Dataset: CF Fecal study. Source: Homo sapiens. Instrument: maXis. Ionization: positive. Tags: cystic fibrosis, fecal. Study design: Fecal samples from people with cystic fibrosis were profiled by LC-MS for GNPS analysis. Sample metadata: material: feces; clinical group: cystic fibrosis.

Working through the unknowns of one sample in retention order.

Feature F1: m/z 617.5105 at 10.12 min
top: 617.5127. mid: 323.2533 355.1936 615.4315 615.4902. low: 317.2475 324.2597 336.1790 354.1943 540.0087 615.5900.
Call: Best ion formula, uncertain: C37H70NaO5+. This scan alone may not settle the call.

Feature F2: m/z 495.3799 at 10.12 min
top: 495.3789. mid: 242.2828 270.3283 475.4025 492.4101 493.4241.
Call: Composition C31H52NaO3+; not identified further. Another ion of the same compound would help confirm this.

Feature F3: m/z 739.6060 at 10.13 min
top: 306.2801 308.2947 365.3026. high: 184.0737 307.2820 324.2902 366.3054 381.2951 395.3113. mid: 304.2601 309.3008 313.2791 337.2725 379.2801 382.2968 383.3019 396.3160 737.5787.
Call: Best ion formula, uncertain: C42H84NaO8+. This scan alone may not settle the call. Much of the strong signal is not assigned to this ion.

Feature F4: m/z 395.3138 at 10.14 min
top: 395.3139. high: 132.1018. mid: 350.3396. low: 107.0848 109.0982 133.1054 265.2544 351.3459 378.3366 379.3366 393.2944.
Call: Composition C22H44NaO4+; not identified further. Another ion of the same compound would help confirm this.

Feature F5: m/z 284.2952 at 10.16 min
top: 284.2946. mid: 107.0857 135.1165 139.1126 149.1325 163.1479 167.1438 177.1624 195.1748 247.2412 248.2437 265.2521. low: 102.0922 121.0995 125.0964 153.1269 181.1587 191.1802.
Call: Ion C18H38NO+, likely [M+H]+ of C18H37NO; structure open.

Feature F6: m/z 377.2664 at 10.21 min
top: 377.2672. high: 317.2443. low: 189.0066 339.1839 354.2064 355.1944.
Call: Tentatively Methyl acetyl ricinoleate, CCCCCCC(CC=CCCCCCCCC(=O)OC)OC(C)=O or a related isomer (C21H38O4, [M+Na]+). (p = 0.52).
Peak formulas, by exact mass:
  317.2443: C19H34NaO2+ loss of C2H4O2
  377.2672: C21H38NaO4+ (precursor)
Possible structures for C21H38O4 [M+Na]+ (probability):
  Methyl acetyl ricinoleate, CCCCCCC(CC=CCCCCCCCC(=O)OC)OC(C)=O, p=0.52
  something else, p=0.48

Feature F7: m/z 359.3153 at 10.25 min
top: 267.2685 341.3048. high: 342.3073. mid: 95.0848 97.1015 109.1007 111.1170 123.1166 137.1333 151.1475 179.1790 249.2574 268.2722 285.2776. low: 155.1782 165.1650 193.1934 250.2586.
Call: Probably MG 18:0, C21H42O4, as [M+H]+. (p = 0.75).
Peak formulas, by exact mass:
  95.0848: C7H11+
  97.1015: C7H13+
  109.1007: C8H13+
  111.1170: C8H15+
  123.1166: C9H15+
  137.1333: C10H17+
  151.1475: C11H19+
  179.1790: C13H23+ loss of C8H20O4
  249.2574: C18H33+ loss of C3H10O4
  267.2685: C18H35O+ loss of C3H8O3
  285.2776: C18H37O2+ loss of C3H6O2
  341.3048: C21H41O3+ loss of H2O

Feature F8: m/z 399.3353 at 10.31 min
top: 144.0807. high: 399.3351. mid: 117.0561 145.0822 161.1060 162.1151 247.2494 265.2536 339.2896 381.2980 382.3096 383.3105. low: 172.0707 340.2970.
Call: Tentatively N-Palmitoyltryptamine, CCCCCCCCCCCCCCCC(=O)NCCc1c[nH]c2ccccc12 or a related isomer (C26H42N2O, [M+H]+). Class: Indoles and derivatives. (p = 0.50).
Peak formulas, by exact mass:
  117.0561: C8H7N+•
  144.0807: C10H10N+
  265.2536: C18H33O+ loss of C8H10N2
  339.2896: C24H37N+•
  382.3096: C26H40NO+ loss of NH3
  399.3351: C26H43N2O+ (precursor)
Possible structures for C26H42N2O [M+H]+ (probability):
  N-Palmitoyltryptamine, CCCCCCCCCCCCCCCC(=O)NCCc1c[nH]c2ccccc12, p=0.50
  something else, p=0.50

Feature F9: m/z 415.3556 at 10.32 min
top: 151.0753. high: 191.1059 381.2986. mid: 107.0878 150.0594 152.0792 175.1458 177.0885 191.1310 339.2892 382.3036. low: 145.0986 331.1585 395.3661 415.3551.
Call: Best ion formula, uncertain: C28H47O2+. This scan alone may not settle the call. (p = 0.73).
Peak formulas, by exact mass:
  151.0753: C9H11O2+
  191.1059: C12H15O2+
  415.3551: C28H47O2+ (precursor)
Possible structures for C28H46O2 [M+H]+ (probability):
  CC(C)=CCCC(C)CCCC(C)CCCC1(C)CCc2cc(O)c(C)c(C)c2O1, p=0.08
  CC(=CCCC(C)CCCC1(C)CCc2cc(O)c(C)c(C)c2O1)CCCC(C)C, p=0.07
  CC(=CCCC1(C)CCc2cc(O)c(C)c(C)c2O1)CCCC(C)CCCC(C)C, p=0.07
  CC(=CCCC(C)CCCC1(C)CCc2c(C)c(O)cc(C)c2O1)CCCC(C)C, p=0.04
  CC(=CCC1=C(C)C(=O)C(C)=CC1=O)CCCC(C)CCCC(C)CCCC(C)C, p=0.03
  something else, p=0.71

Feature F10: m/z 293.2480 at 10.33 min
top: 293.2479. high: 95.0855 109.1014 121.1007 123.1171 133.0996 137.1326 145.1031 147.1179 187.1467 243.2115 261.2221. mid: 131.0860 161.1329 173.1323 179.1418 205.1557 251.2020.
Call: Tentatively the lipid FA 18:3 methyl ester (C19H32O2, [M+H]+). (p = 0.51).
Peak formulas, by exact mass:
  95.0855: C7H11+ loss of C12H22O2
  109.1014: C8H13+ loss of C11H20O2
  121.1007: C9H13+ loss of C10H20O2
  123.1171: C9H15+ loss of C10H18O2
  131.0860: C10H11+ loss of C9H22O2
  137.1326: C10H17+ loss of C9H16O2
  147.1179: C11H15+ loss of C8H18O2
  161.1329: C12H17+ loss of C7H16O2
  179.1418: C12H19O+ loss of C7H14O
  243.2115: C18H27+ loss of CH6O2
  251.2020: C16H27O2+ loss of C3H6
  261.2221: C18H29O+ loss of CH4O
  293.2479: C19H33O2+ (precursor)

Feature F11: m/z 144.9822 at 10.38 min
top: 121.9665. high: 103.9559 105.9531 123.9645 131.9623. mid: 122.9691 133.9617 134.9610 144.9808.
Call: Reads as inorganic or metal-containing ion. (p = 0.80)

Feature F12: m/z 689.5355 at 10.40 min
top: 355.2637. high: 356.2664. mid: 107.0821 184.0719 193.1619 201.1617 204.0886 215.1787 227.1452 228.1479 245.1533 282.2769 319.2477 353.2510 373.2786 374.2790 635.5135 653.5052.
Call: Ion C42H73O7+, likely [M+H]+ of C42H72O7; structure open. Class: Steroids and steroid derivatives. (p = 0.76).
Peak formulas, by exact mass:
  215.1787: C16H23+
  245.1533: C16H21O2+
  319.2477: C17H35O5+
  353.2510: C17H37O7+
  355.2637: C24H35O2+

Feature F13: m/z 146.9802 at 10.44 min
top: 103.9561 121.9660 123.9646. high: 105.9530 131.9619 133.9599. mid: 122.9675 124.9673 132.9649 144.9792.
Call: Reads as inorganic or metal-containing ion. (p = 0.80)

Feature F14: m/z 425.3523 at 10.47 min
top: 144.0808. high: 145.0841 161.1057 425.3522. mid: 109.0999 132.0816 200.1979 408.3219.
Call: Ranked ion formulas (unconfirmed): C28H45N2O+ (score 0.91, explains 45%). Top candidate: [M+H]+ of C28H44N2O. If C28H45N2O+: main product ions: 144.0808 C10H10N+, 132.0816 C9H10N+. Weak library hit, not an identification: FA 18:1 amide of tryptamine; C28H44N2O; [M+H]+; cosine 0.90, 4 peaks.

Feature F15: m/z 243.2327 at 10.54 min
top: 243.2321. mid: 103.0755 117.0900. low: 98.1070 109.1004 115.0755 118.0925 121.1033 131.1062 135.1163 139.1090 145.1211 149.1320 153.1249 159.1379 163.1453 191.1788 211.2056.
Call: Ion C15H31O2+, likely [M+H]+ of C15H30O2; structure open. (p = 0.93).
Peak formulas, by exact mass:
  103.0755: C5H11O2+ loss of C10H20
  109.1004: C8H13+ loss of C7H18O2
  115.0755: C6H11O2+ loss of C9H20
  117.0900: C6H13O2+ loss of C9H18
  131.1062: C7H15O2+ loss of C8H16
  145.1211: C8H17O2+ loss of C7H14
  159.1379: C9H19O2+ loss of C6H12
  191.1788: C14H23+ loss of CH8O2
  211.2056: C14H27O+ loss of CH4O
  243.2321: C15H31O2+ (precursor)
Possible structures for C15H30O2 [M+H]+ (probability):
  Methyl tetradecanoate, CCCCCCCCCCCCCC(=O)OC, p=0.30
  something else, p=0.70
